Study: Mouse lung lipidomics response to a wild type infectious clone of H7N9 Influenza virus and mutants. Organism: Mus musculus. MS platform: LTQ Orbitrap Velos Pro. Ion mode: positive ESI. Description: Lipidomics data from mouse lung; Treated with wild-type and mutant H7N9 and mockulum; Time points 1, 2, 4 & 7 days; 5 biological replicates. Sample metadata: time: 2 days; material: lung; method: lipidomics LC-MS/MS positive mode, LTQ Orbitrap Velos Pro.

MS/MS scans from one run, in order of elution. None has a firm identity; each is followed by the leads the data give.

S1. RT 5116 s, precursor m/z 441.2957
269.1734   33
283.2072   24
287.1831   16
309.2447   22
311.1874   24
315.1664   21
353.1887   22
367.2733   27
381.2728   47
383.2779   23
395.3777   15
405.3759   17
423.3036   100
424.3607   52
Ion formula probably C26H42NaO4+. Another ion of the same compound would help confirm this. Much of the strong signal is not assigned to this ion.

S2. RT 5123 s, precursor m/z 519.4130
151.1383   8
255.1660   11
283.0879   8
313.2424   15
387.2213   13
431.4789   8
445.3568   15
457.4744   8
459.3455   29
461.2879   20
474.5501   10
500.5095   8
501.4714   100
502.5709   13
Ion formula probably C31H55N2O4+. This scan alone may not settle the call. Much of the strong signal is not assigned to this ion.

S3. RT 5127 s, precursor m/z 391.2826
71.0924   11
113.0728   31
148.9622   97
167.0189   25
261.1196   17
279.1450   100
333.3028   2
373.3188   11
Ion formula probably C24H39O4+. This scan alone may not settle the call. Much of the strong signal is not assigned to this ion.
